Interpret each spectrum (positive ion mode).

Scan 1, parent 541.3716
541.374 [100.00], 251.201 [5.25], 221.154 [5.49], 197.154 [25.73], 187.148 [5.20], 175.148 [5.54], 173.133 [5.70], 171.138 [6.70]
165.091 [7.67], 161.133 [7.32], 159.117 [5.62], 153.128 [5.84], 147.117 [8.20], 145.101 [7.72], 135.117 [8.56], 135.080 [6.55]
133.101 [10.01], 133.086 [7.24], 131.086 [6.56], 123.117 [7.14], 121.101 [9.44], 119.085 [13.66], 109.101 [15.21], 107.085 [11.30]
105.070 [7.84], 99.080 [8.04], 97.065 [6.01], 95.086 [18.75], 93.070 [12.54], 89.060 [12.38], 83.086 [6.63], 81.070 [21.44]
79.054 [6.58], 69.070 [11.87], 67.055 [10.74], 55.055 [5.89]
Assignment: Small ions: 173.133 C13H17+, 171.138 C10H19O2+, 161.133 C12H17+, 159.117 C12H15+, 153.128 C10H17O+, 147.117 C11H15+, 145.101 C11H13+, 135.117 C10H15+, 135.080 C9H11O+, 133.101 C10H13+, 133.086 C6H13O3+, 131.086 C10H11+, 123.117 C9H15+, 121.101 C9H13+, 119.085 C9H11+, 109.101 C8H13+, 107.085 C8H11+, 105.070 C8H9+, 99.080 C6H11O+, 97.065 C6H9O+, 95.086 C7H11+, 93.070 C7H9+, 89.060 C4H9O2+, 83.086 C6H11+, 81.070 C6H9+, 79.054 C6H7+, 69.070 C5H9+, 67.055 C5H7+, 55.055 C4H7+. Elutes at 343 s.

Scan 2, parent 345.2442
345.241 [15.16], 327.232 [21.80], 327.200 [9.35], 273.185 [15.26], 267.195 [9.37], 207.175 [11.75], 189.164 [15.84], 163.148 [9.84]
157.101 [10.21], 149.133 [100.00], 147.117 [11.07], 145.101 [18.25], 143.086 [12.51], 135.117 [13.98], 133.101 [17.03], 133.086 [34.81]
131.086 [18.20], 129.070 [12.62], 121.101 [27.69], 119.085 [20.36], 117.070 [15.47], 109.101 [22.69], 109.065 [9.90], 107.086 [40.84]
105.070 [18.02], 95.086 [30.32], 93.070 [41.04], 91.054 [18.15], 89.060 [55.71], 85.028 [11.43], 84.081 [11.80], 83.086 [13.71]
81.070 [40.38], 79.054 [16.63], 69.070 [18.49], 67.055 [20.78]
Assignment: Small ions: 163.148 C12H19+, 157.101 C12H13+, 149.133 C11H17+, 147.117 C11H15+, 145.101 C11H13+, 143.086 C11H11+, 135.117 C10H15+, 133.101 C10H13+, 133.086 C6H13O3+, 131.086 C10H11+, 129.070 C10H9+, 121.101 C9H13+, 119.085 C9H11+, 117.070 C9H9+, 109.101 C8H13+, 109.065 C7H9O+, 107.086 C8H11+, 105.070 C8H9+, 95.086 C7H11+, 93.070 C7H9+, 91.054 C7H7+, 89.060 C4H9O2+, 85.028 C4H5O2+, 84.081 C5H10N+, 83.086 C6H11+, 81.070 C6H9+, 79.054 C6H7+, 69.070 C5H9+, 67.055 C5H7+. Elutes at 343 s.

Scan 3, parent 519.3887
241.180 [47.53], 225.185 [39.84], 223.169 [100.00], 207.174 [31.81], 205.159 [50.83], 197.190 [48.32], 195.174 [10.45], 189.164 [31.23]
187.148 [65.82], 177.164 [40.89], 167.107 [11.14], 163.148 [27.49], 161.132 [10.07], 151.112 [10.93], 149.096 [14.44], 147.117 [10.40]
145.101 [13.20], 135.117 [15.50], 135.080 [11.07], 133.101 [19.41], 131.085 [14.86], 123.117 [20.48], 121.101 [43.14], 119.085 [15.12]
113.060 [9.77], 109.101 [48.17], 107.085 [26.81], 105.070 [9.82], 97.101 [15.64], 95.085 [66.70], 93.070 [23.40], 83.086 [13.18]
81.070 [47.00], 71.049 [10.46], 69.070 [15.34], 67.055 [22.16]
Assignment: Formula candidates: C28H55O8+ (score 0.80, explains 100%). The first would be C28H54O8 as [M+H]+. If C28H55O8+: main product ions: 241.180 C14H25O3+, 225.185 C14H25O2+, 223.169 C14H23O2+, 207.174 C14H23O+, 205.159 C14H21O+, 197.190 C13H25O+, 195.174 C13H23O+, 189.164 C14H21+, 187.148 C14H19+, 177.164 C13H21+, 167.107 C10H15O2+, 163.148 C12H19+, 161.132 C12H17+, 151.112 C10H15O+, 149.096 C10H13O+, 147.117 C11H15+, 145.101 C11H13+, 135.117 C10H15+, 135.080 C9H11O+, 133.101 C10H13+, 131.085 C10H11+, 123.117 C9H15+, 121.101 C9H13+, 119.085 C9H11+, 113.060 C6H9O2+, 109.101 C8H13+, 107.085 C8H11+, 105.070 C8H9+, 97.101 C7H13+, 95.085 C7H11+, 93.070 C7H9+, 83.086 C6H11+, 81.070 C6H9+, 71.049 C4H7O+, 69.070 C5H9+, 67.055 C5H7+. Elutes at 347 s.

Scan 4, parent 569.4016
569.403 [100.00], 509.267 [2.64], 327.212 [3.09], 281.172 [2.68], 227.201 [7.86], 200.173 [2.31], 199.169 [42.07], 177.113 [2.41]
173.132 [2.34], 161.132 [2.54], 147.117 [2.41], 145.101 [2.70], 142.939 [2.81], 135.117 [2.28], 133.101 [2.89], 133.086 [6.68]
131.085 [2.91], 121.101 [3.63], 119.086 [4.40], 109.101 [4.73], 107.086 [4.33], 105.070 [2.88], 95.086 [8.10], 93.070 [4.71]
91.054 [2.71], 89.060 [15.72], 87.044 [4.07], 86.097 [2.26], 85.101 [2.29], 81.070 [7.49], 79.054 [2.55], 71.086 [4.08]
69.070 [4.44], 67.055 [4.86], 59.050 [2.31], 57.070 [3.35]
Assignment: Formula candidates: C32H57O8+ (score 0.14, explains 96%). Small ions: 173.132 C13H17+, 161.132 C12H17+, 147.117 C11H15+, 145.101 C11H13+, 135.117 C10H15+, 133.101 C10H13+, 133.086 C6H13O3+, 131.085 C10H11+, 121.101 C9H13+, 119.086 C9H11+, 109.101 C8H13+, 107.086 C8H11+, 105.070 C8H9+, 95.086 C7H11+, 93.070 C7H9+, 91.054 C7H7+, 89.060 C4H9O2+, 87.044 C4H7O2+, 86.097 C5H12N+, 85.101 C6H13+, 81.070 C6H9+, 79.054 C6H7+, 71.086 C5H11+, 69.070 C5H9+, 67.055 C5H7+, 59.050 C3H7O+, 57.070 C4H9+. Elutes at 357 s.

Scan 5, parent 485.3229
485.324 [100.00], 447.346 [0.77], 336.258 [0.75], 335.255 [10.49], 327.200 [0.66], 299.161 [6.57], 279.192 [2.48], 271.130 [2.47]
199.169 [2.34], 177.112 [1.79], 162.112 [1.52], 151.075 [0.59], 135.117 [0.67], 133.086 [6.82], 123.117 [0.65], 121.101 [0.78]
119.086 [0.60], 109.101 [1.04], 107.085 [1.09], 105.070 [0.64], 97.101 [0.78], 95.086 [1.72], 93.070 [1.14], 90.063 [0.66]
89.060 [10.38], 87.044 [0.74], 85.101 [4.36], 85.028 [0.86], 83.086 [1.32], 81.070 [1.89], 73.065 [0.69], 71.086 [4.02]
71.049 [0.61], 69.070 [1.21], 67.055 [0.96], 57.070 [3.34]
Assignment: Small ions: 135.117 C10H15+, 133.086 C6H13O3+, 123.117 C9H15+, 121.101 C9H13+, 119.086 C9H11+, 109.101 C8H13+, 107.085 C8H11+, 105.070 C8H9+, 97.101 C7H13+, 95.086 C7H11+, 93.070 C7H9+, 89.060 C4H9O2+, 87.044 C4H7O2+, 85.101 C6H13+, 85.028 C4H5O2+, 83.086 C6H11+, 81.070 C6H9+, 73.065 C4H9O+, 71.086 C5H11+, 71.049 C4H7O+, 69.070 C5H9+, 67.055 C5H7+, 57.070 C4H9+. Elutes at 358 s.

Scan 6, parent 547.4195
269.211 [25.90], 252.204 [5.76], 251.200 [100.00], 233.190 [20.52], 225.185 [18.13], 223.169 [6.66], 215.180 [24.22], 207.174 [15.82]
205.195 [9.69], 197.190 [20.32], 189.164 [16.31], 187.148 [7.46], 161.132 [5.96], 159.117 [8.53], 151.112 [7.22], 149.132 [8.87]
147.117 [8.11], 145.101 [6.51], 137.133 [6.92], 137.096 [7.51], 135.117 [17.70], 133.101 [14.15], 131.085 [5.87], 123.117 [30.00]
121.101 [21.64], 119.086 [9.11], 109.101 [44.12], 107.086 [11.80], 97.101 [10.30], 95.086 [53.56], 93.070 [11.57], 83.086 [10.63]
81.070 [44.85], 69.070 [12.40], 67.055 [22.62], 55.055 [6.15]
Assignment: Formula candidates: C30H59O8+ (score 0.80, explains 100%). The first would be C30H58O8 as [M+H]+. If C30H59O8+: fragment formulas: 269.211 C16H29O3+, 251.200 C16H27O2+, 233.190 C16H25O+, 225.185 C14H25O2+, 223.169 C14H23O2+, 215.180 C16H23+, 207.174 C14H23O+, 205.195 C15H25+, 197.190 C13H25O+, 189.164 C14H21+, 187.148 C14H19+, 161.132 C12H17+, 159.117 C12H15+, 151.112 C10H15O+, 149.132 C11H17+, 147.117 C11H15+, 145.101 C11H13+, 137.133 C10H17+, 137.096 C9H13O+, 135.117 C10H15+, 133.101 C10H13+, 131.085 C10H11+, 123.117 C9H15+, 121.101 C9H13+, 119.086 C9H11+, 109.101 C8H13+, 107.086 C8H11+, 97.101 C7H13+, 95.086 C7H11+, 93.070 C7H9+, 83.086 C6H11+, 81.070 C6H9+, 69.070 C5H9+, 67.055 C5H7+, 55.055 C4H7+. Elutes at 358 s.

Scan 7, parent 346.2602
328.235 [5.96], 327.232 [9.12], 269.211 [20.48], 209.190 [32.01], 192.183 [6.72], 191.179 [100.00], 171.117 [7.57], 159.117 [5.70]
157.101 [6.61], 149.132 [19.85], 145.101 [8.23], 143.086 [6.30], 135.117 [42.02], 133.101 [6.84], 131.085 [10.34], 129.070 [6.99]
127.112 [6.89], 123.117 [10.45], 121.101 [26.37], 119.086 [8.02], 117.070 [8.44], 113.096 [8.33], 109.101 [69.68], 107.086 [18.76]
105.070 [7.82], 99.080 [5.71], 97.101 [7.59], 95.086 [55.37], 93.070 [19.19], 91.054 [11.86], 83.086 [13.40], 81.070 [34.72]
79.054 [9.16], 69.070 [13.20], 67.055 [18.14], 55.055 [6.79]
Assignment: Likely formula C18H32O5 ([M+NH4]+, ion C18H36NO5+). Confidence 0.94. Elutes at 359 s.
Annotated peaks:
- 269.211 C16H29O3+ (loss of C2H7NO2)
- 209.190 C14H25O+
- 171.117 C13H15+
- 159.117 C12H15+
- 157.101 C12H13+
- 149.132 C11H17+
- 145.101 C11H13+
- 143.086 C11H11+
- 135.117 C10H15+
- 133.101 C10H13+
- 131.085 C10H11+
- 129.070 C10H9+
- 127.112 C8H15O+
- 123.117 C9H15+
- 121.101 C9H13+
- 119.086 C9H11+
- 117.070 C9H9+
- 113.096 C7H13O+
- 109.101 C8H13+
- 107.086 C8H11+
- 105.070 C8H9+
- 99.080 C6H11O+
- 97.101 C7H13+
- 95.086 C7H11+
- 93.070 C7H9+
- 91.054 C7H7+
- 83.086 C6H11+
- 81.070 C6H9+
- 79.054 C6H7+
- 69.070 C5H9+
- 67.055 C5H7+
- 55.055 C4H7+

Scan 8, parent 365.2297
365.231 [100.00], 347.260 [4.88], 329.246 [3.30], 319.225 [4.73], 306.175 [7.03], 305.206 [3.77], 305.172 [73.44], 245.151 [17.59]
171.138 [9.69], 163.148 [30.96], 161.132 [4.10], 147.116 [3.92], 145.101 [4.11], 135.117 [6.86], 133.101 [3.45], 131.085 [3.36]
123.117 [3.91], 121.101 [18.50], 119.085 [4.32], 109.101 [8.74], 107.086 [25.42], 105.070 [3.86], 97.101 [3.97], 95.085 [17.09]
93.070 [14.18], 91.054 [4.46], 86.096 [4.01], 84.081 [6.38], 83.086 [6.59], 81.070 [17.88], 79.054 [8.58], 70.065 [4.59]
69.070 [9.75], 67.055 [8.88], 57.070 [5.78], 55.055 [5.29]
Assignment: Small ions: 171.138 C10H19O2+, 163.148 C12H19+, 161.132 C12H17+, 147.116 C11H15+, 145.101 C11H13+, 135.117 C10H15+, 123.117 C9H15+, 121.101 C9H13+, 119.085 C9H11+, 109.101 C8H13+, 107.086 C8H11+, 105.070 C8H9+, 97.101 C7H13+, 95.085 C7H11+, 93.070 C7H9+, 91.054 C7H7+, 86.096 C5H12N+, 84.081 C5H10N+, 83.086 C6H11+, 81.070 C6H9+, 79.054 C6H7+, 70.065 C4H8N+, 69.070 C5H9+, 67.055 C5H7+, 57.070 C4H9+, 55.055 C4H7+. Elutes at 362 s.

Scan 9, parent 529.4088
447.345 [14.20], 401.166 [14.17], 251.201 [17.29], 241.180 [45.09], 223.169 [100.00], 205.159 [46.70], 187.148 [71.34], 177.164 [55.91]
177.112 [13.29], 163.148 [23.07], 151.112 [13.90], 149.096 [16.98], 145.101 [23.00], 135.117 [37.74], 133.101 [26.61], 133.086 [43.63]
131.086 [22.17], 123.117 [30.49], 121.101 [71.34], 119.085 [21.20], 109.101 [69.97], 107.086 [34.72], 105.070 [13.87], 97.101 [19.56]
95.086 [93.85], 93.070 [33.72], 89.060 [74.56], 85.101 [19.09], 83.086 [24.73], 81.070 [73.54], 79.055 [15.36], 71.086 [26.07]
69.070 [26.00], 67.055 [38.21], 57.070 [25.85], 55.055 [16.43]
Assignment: Formula candidates: C30H57O7+ (score 0.85, explains 100%). The first would be C30H56O7 as [M+H]+. If C30H57O7+: fragment formulas: 447.345 C28H47O4+, 251.201 C16H27O2+, 241.180 C14H25O3+, 223.169 C14H23O2+, 205.159 C14H21O+, 187.148 C14H19+, 177.164 C13H21+, 163.148 C12H19+, 151.112 C10H15O+, 149.096 C10H13O+, 145.101 C11H13+, 135.117 C10H15+, 133.101 C10H13+, 131.086 C10H11+, 123.117 C9H15+, 121.101 C9H13+, 119.085 C9H11+, 109.101 C8H13+, 107.086 C8H11+, 105.070 C8H9+, 97.101 C7H13+, 95.086 C7H11+, 93.070 C7H9+, 85.101 C6H13+, 83.086 C6H11+, 81.070 C6H9+, 79.055 C6H7+, 71.086 C5H11+, 69.070 C5H9+, 67.055 C5H7+, 57.070 C4H9+, 55.055 C4H7+. Elutes at 362 s.

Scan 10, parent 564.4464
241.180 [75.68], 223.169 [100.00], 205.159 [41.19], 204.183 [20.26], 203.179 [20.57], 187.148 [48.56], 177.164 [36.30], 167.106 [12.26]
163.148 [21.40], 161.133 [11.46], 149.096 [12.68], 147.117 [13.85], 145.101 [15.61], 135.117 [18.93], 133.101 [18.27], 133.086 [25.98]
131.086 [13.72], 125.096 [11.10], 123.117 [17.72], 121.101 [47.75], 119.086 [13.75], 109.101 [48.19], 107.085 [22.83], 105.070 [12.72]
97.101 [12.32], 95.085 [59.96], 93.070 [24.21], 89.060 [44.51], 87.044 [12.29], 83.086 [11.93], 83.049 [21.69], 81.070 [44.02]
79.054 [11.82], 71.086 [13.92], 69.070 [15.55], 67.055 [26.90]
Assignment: Ion formula probably C30H62NO8+. This spectrum alone may not be enough to confirm it. Confidence 0.65. Elutes at 363 s.
Chance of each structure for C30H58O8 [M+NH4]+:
- bis(2,3-dihydroxypropyl) tetracosanedioate, O=C(CCCCCCCCCCCCCCCCCCCCCCC(=O)OCC(O)CO)OCC(O)CO (0.19)
- other (0.81)
Annotated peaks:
- 241.180 C14H25O3+
- 223.169 C14H23O2+
- 205.159 C14H21O+
- 203.179 C15H23+
- 187.148 C14H19+
- 177.164 C13H21+
- 167.106 C10H15O2+
- 163.148 C12H19+
- 161.133 C12H17+
- 149.096 C10H13O+
- 147.117 C11H15+
- 145.101 C11H13+
- 135.117 C10H15+
- 133.101 C10H13+
- 131.086 C10H11+
- 125.096 C8H13O+
- 123.117 C9H15+
- 121.101 C9H13+
- 119.086 C9H11+
- 109.101 C8H13+
- 107.085 C8H11+
- 105.070 C8H9+
- 97.101 C7H13+
- 95.085 C7H11+
- 93.070 C7H9+
- 87.044 C4H7O2+
- 83.086 C6H11+
- 83.049 C5H7O+
- 81.070 C6H9+
- 79.054 C6H7+
- 71.086 C5H11+
- 69.070 C5H9+
- 67.055 C5H7+

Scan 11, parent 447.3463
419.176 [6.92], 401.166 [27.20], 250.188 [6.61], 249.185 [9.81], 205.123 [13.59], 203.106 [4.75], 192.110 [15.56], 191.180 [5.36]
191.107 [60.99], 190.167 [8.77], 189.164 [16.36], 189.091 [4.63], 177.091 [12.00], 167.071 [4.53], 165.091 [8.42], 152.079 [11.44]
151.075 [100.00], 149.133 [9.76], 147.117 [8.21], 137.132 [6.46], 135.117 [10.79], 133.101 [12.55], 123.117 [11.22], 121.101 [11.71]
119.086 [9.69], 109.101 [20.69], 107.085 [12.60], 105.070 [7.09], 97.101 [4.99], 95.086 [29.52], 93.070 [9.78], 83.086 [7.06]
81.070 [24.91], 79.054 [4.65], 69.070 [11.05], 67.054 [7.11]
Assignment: Likely formula C28H46O4 ([M+H]+, ion C28H47O4+). Class: Prenol lipids. Confidence 0.82. Elutes at 367 s.
Annotated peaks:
- 249.185 C16H25O2+
- 205.123 C13H17O2+
- 203.106 C13H15O2+
- 191.180 C14H23+
- 191.107 C12H15O2+
- 189.164 C14H21+
- 189.091 C12H13O2+
- 177.091 C11H13O2+
- 167.071 C9H11O3+
- 165.091 C10H13O2+
- 151.075 C9H11O2+
- 149.133 C11H17+
- 147.117 C11H15+
- 137.132 C10H17+
- 135.117 C10H15+
- 133.101 C10H13+
- 123.117 C9H15+
- 121.101 C9H13+
- 119.086 C9H11+
- 109.101 C8H13+
- 107.085 C8H11+
- 105.070 C8H9+
- 97.101 C7H13+
- 95.086 C7H11+
- 93.070 C7H9+
- 83.086 C6H11+
- 81.070 C6H9+
- 79.054 C6H7+
- 69.070 C5H9+
- 67.054 C5H7+

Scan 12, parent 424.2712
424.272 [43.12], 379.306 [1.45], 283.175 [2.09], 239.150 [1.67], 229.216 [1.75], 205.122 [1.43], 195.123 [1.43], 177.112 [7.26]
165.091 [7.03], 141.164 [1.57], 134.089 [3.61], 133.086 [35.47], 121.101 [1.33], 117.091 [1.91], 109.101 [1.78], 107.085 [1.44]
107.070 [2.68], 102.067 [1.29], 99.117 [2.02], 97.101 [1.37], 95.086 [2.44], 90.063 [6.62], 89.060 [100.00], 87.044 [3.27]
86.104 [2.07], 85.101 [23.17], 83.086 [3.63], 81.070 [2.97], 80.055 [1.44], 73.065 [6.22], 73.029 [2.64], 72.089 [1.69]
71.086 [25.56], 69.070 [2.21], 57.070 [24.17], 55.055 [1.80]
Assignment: Formula candidates: C20H42NO6S+ (score 0.17, explains 88%). Small ions: 133.086 C6H13O3+, 89.060 C4H9O2+, 85.101 C6H13+, 73.065 C4H9O+, 71.086 C5H11+, 57.070 C4H9+. Elutes at 373 s.

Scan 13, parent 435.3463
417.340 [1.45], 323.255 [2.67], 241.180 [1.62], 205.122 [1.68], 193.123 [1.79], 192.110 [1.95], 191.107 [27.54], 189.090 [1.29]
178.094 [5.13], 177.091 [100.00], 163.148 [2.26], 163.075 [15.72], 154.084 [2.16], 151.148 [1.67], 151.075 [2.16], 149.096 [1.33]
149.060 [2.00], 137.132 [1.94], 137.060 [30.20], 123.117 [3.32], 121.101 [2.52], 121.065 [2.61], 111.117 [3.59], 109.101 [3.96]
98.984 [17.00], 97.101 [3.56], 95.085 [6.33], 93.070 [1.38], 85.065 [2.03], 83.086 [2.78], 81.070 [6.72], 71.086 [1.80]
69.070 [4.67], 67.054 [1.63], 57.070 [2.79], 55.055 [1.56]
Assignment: Likely formula C27H46O4 ([M+H]+, ion C27H47O4+). Confidence 0.88. Elutes at 416 s.
Annotated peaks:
- 191.107 C12H15O2+
- 177.091 C11H13O2+
- 163.075 C10H11O2+
- 137.060 C8H9O2+
- 95.085 C7H11+
- 81.070 C6H9+
- 69.070 C5H9+

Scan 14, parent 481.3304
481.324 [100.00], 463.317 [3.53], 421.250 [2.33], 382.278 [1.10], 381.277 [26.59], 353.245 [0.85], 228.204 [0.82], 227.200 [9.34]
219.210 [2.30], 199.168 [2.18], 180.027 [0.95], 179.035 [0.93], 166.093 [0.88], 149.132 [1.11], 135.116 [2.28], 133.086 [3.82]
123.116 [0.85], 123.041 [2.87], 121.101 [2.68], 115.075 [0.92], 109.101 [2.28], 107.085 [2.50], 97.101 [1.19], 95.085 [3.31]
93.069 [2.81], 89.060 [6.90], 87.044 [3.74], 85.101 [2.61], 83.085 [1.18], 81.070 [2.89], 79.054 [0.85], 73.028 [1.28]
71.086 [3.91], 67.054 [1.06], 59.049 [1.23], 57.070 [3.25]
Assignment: Small ions: 135.116 C10H15+, 133.086 C6H13O3+, 121.101 C9H13+, 109.101 C8H13+, 107.085 C8H11+, 95.085 C7H11+, 93.069 C7H9+, 89.060 C4H9O2+, 87.044 C4H7O2+, 85.101 C6H13+, 81.070 C6H9+, 71.086 C5H11+, 57.070 C4H9+. Elutes at 436 s.

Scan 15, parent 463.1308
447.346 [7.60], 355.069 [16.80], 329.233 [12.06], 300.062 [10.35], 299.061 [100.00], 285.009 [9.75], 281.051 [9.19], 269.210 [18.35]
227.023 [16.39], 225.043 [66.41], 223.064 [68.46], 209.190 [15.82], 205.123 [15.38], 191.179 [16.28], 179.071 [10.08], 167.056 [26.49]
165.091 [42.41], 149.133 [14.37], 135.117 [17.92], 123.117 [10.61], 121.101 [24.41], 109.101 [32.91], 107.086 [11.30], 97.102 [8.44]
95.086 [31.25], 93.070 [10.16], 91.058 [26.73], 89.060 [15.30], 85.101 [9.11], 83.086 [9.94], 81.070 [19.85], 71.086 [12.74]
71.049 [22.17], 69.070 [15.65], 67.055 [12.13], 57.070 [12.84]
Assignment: Ion formula probably C23H22F3N2O3S+. Confidence 0.57. Elutes at 444 s.
Annotated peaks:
- 281.051 C16H7F2N2O+
- 165.091 C10H13O2+
- 135.117 C10H15+
- 123.117 C9H15+
- 121.101 C9H13+
- 109.101 C8H13+
- 97.102 C7H13+
- 95.086 C7H11+
- 93.070 C7H9+
- 91.058 C4H11S+
- 85.101 C6H13+
- 83.086 C6H11+
- 81.070 C6H9+
- 71.086 C5H11+
- 71.049 C4H7O+
- 69.070 C5H9+
- 67.055 C5H7+
- 57.070 C4H9+

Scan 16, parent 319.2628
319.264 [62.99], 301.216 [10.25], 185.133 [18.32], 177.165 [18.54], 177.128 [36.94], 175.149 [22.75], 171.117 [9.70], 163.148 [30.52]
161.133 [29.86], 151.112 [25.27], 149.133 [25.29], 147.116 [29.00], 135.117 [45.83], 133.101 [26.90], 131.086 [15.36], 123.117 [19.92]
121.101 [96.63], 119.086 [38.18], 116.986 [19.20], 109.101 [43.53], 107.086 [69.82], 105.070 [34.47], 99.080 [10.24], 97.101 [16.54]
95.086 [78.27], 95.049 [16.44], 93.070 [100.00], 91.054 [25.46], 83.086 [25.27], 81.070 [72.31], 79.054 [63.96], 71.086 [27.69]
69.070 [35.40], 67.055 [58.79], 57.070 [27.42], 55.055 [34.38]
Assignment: Tentatively the lipid FA 20:3;O methyl ester (C21H36O3, [M+H-H2O]+). Confidence 0.71. Elutes at 449 s.
Annotated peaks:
- 319.264 C21H35O2+ (precursor)
- 177.165 C13H21+
- 177.128 C12H17O+
- 175.149 C13H19+
- 171.117 C13H15+
- 163.148 C12H19+
- 161.133 C12H17+
- 151.112 C10H15O+
- 149.133 C11H17+
- 147.116 C11H15+
- 135.117 C10H15+
- 133.101 C10H13+
- 131.086 C10H11+
- 123.117 C9H15+
- 121.101 C9H13+
- 119.086 C9H11+
- 109.101 C8H13+
- 107.086 C8H11+
- 105.070 C8H9+
- 99.080 C6H11O+
- 97.101 C7H13+
- 95.086 C7H11+
- 95.049 C6H7O+
- 93.070 C7H9+
- 91.054 C7H7+
- 83.086 C6H11+
- 81.070 C6H9+
- 79.054 C6H7+
- 71.086 C5H11+
- 69.070 C5H9+
- 67.055 C5H7+
- 57.070 C4H9+
- 55.055 C4H7+

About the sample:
Organism or sample type: Homo sapiens
Instrument: Q Exactive
Study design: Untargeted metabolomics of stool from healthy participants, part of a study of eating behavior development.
This injection: extract: ethanol-water (9:1); clinical group: healthy; method: C18 RP-UHPLC, Q Exactive, positive mode; material: stool
Title: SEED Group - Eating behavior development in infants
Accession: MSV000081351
